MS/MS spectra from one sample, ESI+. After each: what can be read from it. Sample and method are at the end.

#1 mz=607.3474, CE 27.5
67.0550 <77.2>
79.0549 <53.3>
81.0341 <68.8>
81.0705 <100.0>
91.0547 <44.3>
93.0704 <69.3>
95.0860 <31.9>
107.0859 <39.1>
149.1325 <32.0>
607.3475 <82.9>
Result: Tentative composition C33H51O10+. Confidence 0.78.
Peak formulas, by exact mass: 607.3475 C33H51O10+ (precursor) | 149.1325 C11H17+ | 107.0859 C8H11+ | 95.0860 C7H11+ | 93.0704 C7H9+ | 91.0547 C7H7+ | 81.0705 C6H9+ | 81.0341 C5H5O+ | 79.0549 C6H7+ | 67.0550 C5H7+

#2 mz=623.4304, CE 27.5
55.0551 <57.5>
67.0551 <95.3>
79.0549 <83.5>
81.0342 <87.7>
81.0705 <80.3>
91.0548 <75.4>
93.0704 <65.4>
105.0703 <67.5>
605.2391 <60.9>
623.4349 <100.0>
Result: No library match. No formula scored well. Small ions: 105.0703 C8H9+, 93.0704 C7H9+, 91.0548 C7H7+. Possible markers: 91.0548 (benzyl or tropylium).

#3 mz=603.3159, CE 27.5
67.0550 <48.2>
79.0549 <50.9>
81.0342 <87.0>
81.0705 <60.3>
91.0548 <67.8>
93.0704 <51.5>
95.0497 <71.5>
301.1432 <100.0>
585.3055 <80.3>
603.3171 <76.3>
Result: Tentative composition C33H47O10+. Confidence 0.81.
Peak formulas, by exact mass: 603.3171 C33H47O10+ (precursor) | 585.3055 C33H45O9+ loss of H2O | 301.1432 C18H21O4+ | 95.0497 C6H7O+ | 93.0704 C7H9+ | 91.0548 C7H7+ | 81.0705 C6H9+ | 81.0342 C5H5O+ | 79.0549 C6H7+ | 67.0550 C5H7+

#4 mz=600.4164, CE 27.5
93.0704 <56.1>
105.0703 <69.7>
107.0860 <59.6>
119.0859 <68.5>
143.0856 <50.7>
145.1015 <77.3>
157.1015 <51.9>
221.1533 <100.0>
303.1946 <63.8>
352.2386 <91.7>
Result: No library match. No formula scored well. Small ions: 157.1015 C12H13+, 145.1015 C11H13+, 143.0856 C11H11+, 119.0859 C9H11+, 107.0860 C8H11+, 105.0703 C8H9+, 93.0704 C7H9+.

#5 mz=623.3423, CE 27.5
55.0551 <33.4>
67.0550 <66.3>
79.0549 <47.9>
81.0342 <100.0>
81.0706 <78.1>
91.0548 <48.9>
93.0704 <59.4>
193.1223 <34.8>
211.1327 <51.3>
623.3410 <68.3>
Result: Tentative composition C33H51O11+. Confidence 0.56.
Peak formulas, by exact mass: 623.3410 C33H51O11+ (precursor) | 211.1327 C12H19O3+ | 193.1223 C12H17O2+ | 93.0704 C7H9+ | 91.0548 C7H7+ | 81.0706 C6H9+ | 81.0342 C5H5O+ | 79.0549 C6H7+ | 67.0550 C5H7+ | 55.0551 C4H7+

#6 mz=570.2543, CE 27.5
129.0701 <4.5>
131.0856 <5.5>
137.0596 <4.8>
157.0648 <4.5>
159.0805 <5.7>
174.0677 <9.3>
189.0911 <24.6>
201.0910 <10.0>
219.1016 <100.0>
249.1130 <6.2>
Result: [M+NH4]+ of C27H36O12; a weak lead is COc1cc2c(cc1O)C(c1cc(OC)c(O)c(OC)c1)C(CO)C(COC1OC(CO)C(O)C(O)C1O)C2 or something close to it. Likely class: Lignan glycosides. Confidence 0.52.
Peak formulas, by exact mass: 249.1130 C14H17O4+ | 219.1016 C13H15O3+ | 201.0910 C13H13O2+ | 189.0911 C12H13O2+ | 159.0805 C11H11O+ | 157.0648 C11H9O+ | 137.0596 C8H9O2+ | 131.0856 C10H11+ | 129.0701 C10H9+
Structure candidates for C27H36O12 [M+NH4]+, most likely first: 5'-Methoxyisolariciresinol 3alpha-O-beta-glucopyranoside, COc1cc2c(cc1O)C(c1cc(OC)c(O)c(OC)c1)C(COC1OC(CO)C(O)C(O)C1O)C(CO)C2, p=0.07 | COc1cc2c(cc1O)C(c1cc(OC)c(O)c(OC)c1)C(CO)C(COC1OC(CO)C(O)C(O)C1O)C2, p=0.06 | other, p=0.87

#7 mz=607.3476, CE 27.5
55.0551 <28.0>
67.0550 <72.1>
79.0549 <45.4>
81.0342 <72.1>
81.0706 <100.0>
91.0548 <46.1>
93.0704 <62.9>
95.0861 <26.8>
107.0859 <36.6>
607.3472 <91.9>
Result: Tentative composition C33H51O10+. Confidence 0.78.
Peak formulas, by exact mass: 607.3472 C33H51O10+ (precursor) | 107.0859 C8H11+ | 95.0861 C7H11+ | 93.0704 C7H9+ | 91.0548 C7H7+ | 81.0706 C6H9+ | 81.0342 C5H5O+ | 79.0549 C6H7+ | 67.0550 C5H7+ | 55.0551 C4H7+

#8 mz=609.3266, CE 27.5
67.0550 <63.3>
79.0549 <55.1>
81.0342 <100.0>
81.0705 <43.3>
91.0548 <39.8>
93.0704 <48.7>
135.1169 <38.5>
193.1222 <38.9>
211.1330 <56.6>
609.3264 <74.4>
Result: Tentative composition C32H49O11+. Confidence 0.81.
Peak formulas, by exact mass: 609.3264 C32H49O11+ (precursor) | 211.1330 C12H19O3+ | 193.1222 C12H17O2+ | 135.1169 C10H15+ | 93.0704 C7H9+ | 91.0548 C7H7+ | 81.0705 C6H9+ | 81.0342 C5H5O+ | 79.0549 C6H7+ | 67.0550 C5H7+

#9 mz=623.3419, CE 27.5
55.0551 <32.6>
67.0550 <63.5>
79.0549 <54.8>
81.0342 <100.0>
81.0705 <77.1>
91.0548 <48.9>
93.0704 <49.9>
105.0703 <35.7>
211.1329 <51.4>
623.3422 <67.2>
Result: Tentative composition C33H51O11+. Confidence 0.56.
Peak formulas, by exact mass: 623.3422 C33H51O11+ (precursor) | 211.1329 C12H19O3+ | 105.0703 C8H9+ | 93.0704 C7H9+ | 91.0548 C7H7+ | 81.0705 C6H9+ | 81.0342 C5H5O+ | 79.0549 C6H7+ | 67.0550 C5H7+ | 55.0551 C4H7+

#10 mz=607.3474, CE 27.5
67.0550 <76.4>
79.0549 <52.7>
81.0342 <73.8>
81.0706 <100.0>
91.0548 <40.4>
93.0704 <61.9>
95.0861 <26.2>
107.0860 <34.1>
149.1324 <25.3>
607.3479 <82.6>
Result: Tentative composition C33H51O10+. Confidence 0.78.
Peak formulas, by exact mass: 607.3479 C33H51O10+ (precursor) | 149.1324 C11H17+ | 107.0860 C8H11+ | 95.0861 C7H11+ | 93.0704 C7H9+ | 91.0548 C7H7+ | 81.0706 C6H9+ | 81.0342 C5H5O+ | 79.0549 C6H7+ | 67.0550 C5H7+

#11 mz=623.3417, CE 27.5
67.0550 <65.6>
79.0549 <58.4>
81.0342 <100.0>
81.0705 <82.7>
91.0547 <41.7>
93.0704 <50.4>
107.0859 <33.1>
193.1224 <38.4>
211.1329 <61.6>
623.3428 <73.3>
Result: Tentative composition C33H51O11+. Confidence 0.56.
Peak formulas, by exact mass: 623.3428 C33H51O11+ (precursor) | 211.1329 C12H19O3+ | 193.1224 C12H17O2+ | 107.0859 C8H11+ | 93.0704 C7H9+ | 91.0547 C7H7+ | 81.0705 C6H9+ | 81.0342 C5H5O+ | 79.0549 C6H7+ | 67.0550 C5H7+

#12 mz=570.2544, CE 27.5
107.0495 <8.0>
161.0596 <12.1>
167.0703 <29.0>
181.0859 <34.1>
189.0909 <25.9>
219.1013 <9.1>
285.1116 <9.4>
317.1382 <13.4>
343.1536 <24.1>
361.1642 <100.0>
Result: [M+NH4]+ of C27H36O12; a weak lead is COc1cc(C2Oc3c(OC)cc(CCCO)cc3C2COC2OC(CO)C(O)C(O)C2O)cc(OC)c1O or something close to it. Likely class: 2-arylbenzofuran flavonoids. Confidence 0.52.
Peak formulas, by exact mass: 361.1642 C20H25O6+ | 343.1536 C20H23O5+ | 317.1382 C18H21O5+ | 285.1116 C17H17O4+ | 219.1013 C13H15O3+ | 189.0909 C12H13O2+ | 181.0859 C10H13O3+ | 167.0703 C9H11O3+ | 161.0596 C10H9O2+ | 107.0495 C7H7O+

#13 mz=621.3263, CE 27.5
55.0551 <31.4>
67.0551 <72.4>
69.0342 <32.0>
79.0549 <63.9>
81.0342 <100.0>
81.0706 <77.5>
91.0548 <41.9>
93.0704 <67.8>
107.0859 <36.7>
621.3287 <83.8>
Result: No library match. No formula scored well. Small ions: 107.0859 C8H11+, 93.0704 C7H9+, 91.0548 C7H7+. Possible markers: 91.0548 (benzyl or tropylium).

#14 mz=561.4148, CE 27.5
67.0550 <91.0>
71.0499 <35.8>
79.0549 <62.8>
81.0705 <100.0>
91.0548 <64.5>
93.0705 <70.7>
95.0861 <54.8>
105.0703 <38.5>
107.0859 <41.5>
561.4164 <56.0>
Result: Tentative composition C34H57O6+. Confidence 0.59.
Peak formulas, by exact mass: 561.4164 C34H57O6+ (precursor) | 107.0859 C8H11+ | 105.0703 C8H9+ | 95.0861 C7H11+ | 93.0705 C7H9+ | 91.0548 C7H7+ | 81.0705 C6H9+ | 79.0549 C6H7+ | 71.0499 C4H7O+ | 67.0550 C5H7+

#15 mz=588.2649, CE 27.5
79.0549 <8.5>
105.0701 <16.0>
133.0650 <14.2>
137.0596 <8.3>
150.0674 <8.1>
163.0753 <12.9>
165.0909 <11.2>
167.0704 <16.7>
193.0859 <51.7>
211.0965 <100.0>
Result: [M+NH4]+ of C27H38O13; a weak lead is COc1cc(C(O)C(CO)Oc2c(OC)cc(CCCO)cc2OC)ccc1OC1OC(CO)C(O)C(O)C1O or something close to it. Confidence 0.52.
Peak formulas, by exact mass: 211.0965 C11H15O4+ | 193.0859 C11H13O3+ | 167.0704 C9H11O3+ | 165.0909 C10H13O2+ | 163.0753 C10H11O2+ | 137.0596 C8H9O2+ | 133.0650 C9H9O+ | 105.0701 C8H9+ | 79.0549 C6H7+

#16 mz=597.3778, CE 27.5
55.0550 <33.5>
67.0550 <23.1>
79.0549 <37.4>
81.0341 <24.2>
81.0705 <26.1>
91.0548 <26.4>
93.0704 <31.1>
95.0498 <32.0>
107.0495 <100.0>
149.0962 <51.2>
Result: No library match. No formula scored well. Small ions: 149.0962 C10H13O+, 107.0495 C7H7O+, 93.0704 C7H9+, 91.0548 C7H7+, 81.0705 C6H9+. Possible markers: 91.0548 (benzyl or tropylium).

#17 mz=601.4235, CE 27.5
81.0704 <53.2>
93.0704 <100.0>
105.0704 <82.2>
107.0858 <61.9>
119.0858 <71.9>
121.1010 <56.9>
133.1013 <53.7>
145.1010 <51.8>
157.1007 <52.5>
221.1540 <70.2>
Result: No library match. Formula candidates: C40H57O4+ 0.10. Small ions: 145.1010 C11H13+, 133.1013 C10H13+, 121.1010 C9H13+, 119.0858 C9H11+, 107.0858 C8H11+, 105.0704 C8H9+, 93.0704 C7H9+, 81.0704 C6H9+.

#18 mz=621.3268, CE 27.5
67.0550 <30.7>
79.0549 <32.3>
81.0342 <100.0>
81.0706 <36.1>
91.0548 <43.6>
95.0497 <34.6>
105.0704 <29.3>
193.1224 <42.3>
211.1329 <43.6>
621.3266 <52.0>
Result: Tentative composition C33H49O11+. Confidence 0.77.
Peak formulas, by exact mass: 621.3266 C33H49O11+ (precursor) | 211.1329 C12H19O3+ | 193.1224 C12H17O2+ | 105.0704 C8H9+ | 95.0497 C6H7O+ | 91.0548 C7H7+ | 81.0706 C6H9+ | 81.0342 C5H5O+ | 79.0549 C6H7+ | 67.0550 C5H7+

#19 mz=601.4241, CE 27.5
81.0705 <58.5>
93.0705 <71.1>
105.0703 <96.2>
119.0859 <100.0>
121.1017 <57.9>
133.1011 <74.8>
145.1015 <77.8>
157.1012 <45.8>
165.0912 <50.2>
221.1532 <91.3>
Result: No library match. Formula candidates: C40H57O4+ 0.37. Small ions: 165.0912 C10H13O2+, 157.1012 C12H13+, 145.1015 C11H13+, 133.1011 C10H13+, 121.1017 C9H13+, 119.0859 C9H11+, 105.0703 C8H9+, 93.0705 C7H9+.

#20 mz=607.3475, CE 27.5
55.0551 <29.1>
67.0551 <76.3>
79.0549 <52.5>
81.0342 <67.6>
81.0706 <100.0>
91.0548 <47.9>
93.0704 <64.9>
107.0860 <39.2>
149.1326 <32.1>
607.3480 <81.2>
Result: Tentative composition C33H51O10+. Confidence 0.78.
Peak formulas, by exact mass: 607.3480 C33H51O10+ (precursor) | 149.1326 C11H17+ | 107.0860 C8H11+ | 93.0704 C7H9+ | 91.0548 C7H7+ | 81.0706 C6H9+ | 81.0342 C5H5O+ | 79.0549 C6H7+ | 67.0551 C5H7+ | 55.0551 C4H7+

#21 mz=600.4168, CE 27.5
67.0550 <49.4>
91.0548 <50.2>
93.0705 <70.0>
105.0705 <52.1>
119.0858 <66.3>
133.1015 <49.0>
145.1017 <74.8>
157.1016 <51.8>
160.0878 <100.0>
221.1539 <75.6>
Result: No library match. No formula scored well. Small ions: 157.1016 C12H13+, 145.1017 C11H13+, 133.1015 C10H13+, 119.0858 C9H11+, 91.0548 C7H7+. Possible markers: 91.0548 (benzyl or tropylium).

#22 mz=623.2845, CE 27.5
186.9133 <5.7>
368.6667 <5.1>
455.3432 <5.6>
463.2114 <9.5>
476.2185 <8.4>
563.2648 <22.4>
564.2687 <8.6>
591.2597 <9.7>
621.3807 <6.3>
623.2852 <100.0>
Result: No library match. No formula scored well. Precursor loses CH4O to 591.2597, C2H4O2 to 563.2648.

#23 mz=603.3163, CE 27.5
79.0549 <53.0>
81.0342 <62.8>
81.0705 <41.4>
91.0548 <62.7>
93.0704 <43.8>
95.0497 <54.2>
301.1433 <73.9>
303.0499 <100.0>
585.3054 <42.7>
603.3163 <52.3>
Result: Tentative composition C33H47O10+. Confidence 0.81.
Peak formulas, by exact mass: 603.3163 C33H47O10+ (precursor) | 585.3054 C33H45O9+ loss of H2O | 303.0499 C15H11O7+ | 301.1433 C18H21O4+ | 95.0497 C6H7O+ | 93.0704 C7H9+ | 91.0548 C7H7+ | 81.0705 C6H9+ | 81.0342 C5H5O+ | 79.0549 C6H7+

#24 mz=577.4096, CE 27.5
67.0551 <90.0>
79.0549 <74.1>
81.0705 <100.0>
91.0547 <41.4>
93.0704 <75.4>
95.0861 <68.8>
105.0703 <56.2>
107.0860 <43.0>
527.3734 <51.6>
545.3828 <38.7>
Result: C34H57O7+; most likely C34H56O7 as [M+H]+. No structure assigned. Confidence 0.76.
Peak formulas, by exact mass: 545.3828 C33H53O6+ loss of CH4O | 527.3734 C33H51O5+ loss of CH6O2 | 107.0860 C8H11+ | 105.0703 C8H9+ | 95.0861 C7H11+ | 93.0704 C7H9+ | 91.0547 C7H7+ | 81.0705 C6H9+ | 79.0549 C6H7+ | 67.0551 C5H7+

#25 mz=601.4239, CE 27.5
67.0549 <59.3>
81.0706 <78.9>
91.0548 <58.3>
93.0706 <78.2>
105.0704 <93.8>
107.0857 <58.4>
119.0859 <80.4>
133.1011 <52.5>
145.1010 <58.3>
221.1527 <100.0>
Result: The ion is C40H57O4+. Confidence 0.99.
Peak formulas, by exact mass: 145.1010 C11H13+ | 133.1011 C10H13+ | 119.0859 C9H11+ | 107.0857 C8H11+ | 105.0704 C8H9+ | 93.0706 C7H9+ | 91.0548 C7H7+ | 81.0706 C6H9+ | 67.0549 C5H7+

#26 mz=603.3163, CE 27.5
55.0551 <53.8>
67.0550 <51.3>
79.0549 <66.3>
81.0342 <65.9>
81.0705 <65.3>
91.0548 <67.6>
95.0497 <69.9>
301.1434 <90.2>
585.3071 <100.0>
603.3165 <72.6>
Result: Tentative composition C33H47O10+. Confidence 0.81.
Peak formulas, by exact mass: 603.3165 C33H47O10+ (precursor) | 585.3071 C33H45O9+ loss of H2O | 301.1434 C18H21O4+ | 95.0497 C6H7O+ | 91.0548 C7H7+ | 81.0705 C6H9+ | 81.0342 C5H5O+ | 79.0549 C6H7+ | 67.0550 C5H7+ | 55.0551 C4H7+

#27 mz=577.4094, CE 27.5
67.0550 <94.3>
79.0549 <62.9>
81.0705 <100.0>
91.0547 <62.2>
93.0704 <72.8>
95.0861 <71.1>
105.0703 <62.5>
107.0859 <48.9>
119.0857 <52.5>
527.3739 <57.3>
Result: C34H57O7+; most likely C34H56O7 as [M+H]+. No structure assigned. Confidence 0.76.
Peak formulas, by exact mass: 527.3739 C33H51O5+ loss of CH6O2 | 119.0857 C9H11+ | 107.0859 C8H11+ | 105.0703 C8H9+ | 95.0861 C7H11+ | 93.0704 C7H9+ | 91.0547 C7H7+ | 81.0705 C6H9+ | 79.0549 C6H7+ | 67.0550 C5H7+

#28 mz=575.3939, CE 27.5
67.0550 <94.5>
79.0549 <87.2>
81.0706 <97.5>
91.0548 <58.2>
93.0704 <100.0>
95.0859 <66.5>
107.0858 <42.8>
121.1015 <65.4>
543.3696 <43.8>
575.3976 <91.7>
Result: C34H55O7+; most likely C34H54O7 as [M+H]+. No structure assigned. Confidence 0.74.
Peak formulas, by exact mass: 575.3976 C34H55O7+ (precursor) | 543.3696 C33H51O6+ loss of CH4O | 121.1015 C9H13+ | 107.0858 C8H11+ | 95.0859 C7H11+ | 93.0704 C7H9+ | 91.0548 C7H7+ | 81.0706 C6H9+ | 79.0549 C6H7+ | 67.0550 C5H7+

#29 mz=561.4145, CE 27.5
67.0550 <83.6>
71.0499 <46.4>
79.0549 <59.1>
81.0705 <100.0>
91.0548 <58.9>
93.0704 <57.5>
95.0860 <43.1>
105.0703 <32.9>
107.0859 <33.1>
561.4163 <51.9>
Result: Tentative composition C34H57O6+. Confidence 0.59.
Peak formulas, by exact mass: 561.4163 C34H57O6+ (precursor) | 107.0859 C8H11+ | 105.0703 C8H9+ | 95.0860 C7H11+ | 93.0704 C7H9+ | 91.0548 C7H7+ | 81.0705 C6H9+ | 79.0549 C6H7+ | 71.0499 C4H7O+ | 67.0550 C5H7+

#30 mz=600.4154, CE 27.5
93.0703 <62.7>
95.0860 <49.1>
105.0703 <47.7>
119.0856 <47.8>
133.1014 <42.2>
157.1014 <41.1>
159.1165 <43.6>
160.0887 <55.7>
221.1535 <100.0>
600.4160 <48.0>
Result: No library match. No formula scored well. Small ions: 159.1165 C12H15+, 157.1014 C12H13+, 133.1014 C10H13+, 119.0856 C9H11+, 105.0703 C8H9+, 95.0860 C7H11+, 93.0703 C7H9+.

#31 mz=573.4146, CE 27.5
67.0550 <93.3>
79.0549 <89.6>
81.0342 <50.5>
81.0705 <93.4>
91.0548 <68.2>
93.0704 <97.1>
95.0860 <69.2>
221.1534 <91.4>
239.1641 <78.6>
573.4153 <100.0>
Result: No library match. No formula scored well. Small ions: 95.0860 C7H11+, 93.0704 C7H9+, 91.0548 C7H7+. Possible markers: 91.0548 (benzyl or tropylium).

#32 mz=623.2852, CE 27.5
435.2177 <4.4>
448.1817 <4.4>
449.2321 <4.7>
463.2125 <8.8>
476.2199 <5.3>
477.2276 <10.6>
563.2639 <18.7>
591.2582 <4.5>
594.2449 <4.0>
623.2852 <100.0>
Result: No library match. No formula scored well. Precursor loses C2H4O2 to 563.2639, C6H10O4 to 477.2276.

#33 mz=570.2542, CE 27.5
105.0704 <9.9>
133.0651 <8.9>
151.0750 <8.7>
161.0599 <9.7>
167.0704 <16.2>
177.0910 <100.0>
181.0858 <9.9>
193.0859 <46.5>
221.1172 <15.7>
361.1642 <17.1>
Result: [M+NH4]+ of C27H36O12; a weak lead is COc1cc(C2Oc3c(OC)cc(CCCO)cc3C2COC2OC(CO)C(O)C(O)C2O)cc(OC)c1O or something close to it. Likely class: 2-arylbenzofuran flavonoids. Confidence 0.52.
Peak formulas, by exact mass: 361.1642 C20H25O6+ | 221.1172 C13H17O3+ | 193.0859 C11H13O3+ | 181.0858 C10H13O3+ | 177.0910 C11H13O2+ | 167.0704 C9H11O3+ | 161.0599 C10H9O2+ | 151.0750 C9H11O2+ | 133.0651 C9H9O+ | 105.0704 C8H9+
Structure candidates for C27H36O12 [M+NH4]+, most likely first: COc1cc(C2Oc3c(OC)cc(CCCO)cc3C2COC2OC(CO)C(O)C(O)C2O)cc(OC)c1O, p=0.25 | other, p=0.75

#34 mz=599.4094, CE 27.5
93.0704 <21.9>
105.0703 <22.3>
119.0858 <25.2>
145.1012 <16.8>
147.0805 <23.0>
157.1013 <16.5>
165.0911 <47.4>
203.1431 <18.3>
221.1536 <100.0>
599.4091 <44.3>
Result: Tentative composition C40H55O4+. Confidence 0.81.
Peak formulas, by exact mass: 599.4091 C40H55O4+ (precursor) | 221.1536 C14H21O2+ | 203.1431 C14H19O+ | 165.0911 C10H13O2+ | 157.1013 C12H13+ | 147.0805 C10H11O+ | 145.1012 C11H13+ | 119.0858 C9H11+ | 105.0703 C8H9+ | 93.0704 C7H9+

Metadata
Species named by the depositors: Triadica sebifera
Instrument: Q Exactive
Data set: Reference metabolome of Triadica sebifera, several tissues, redundant spectra removed
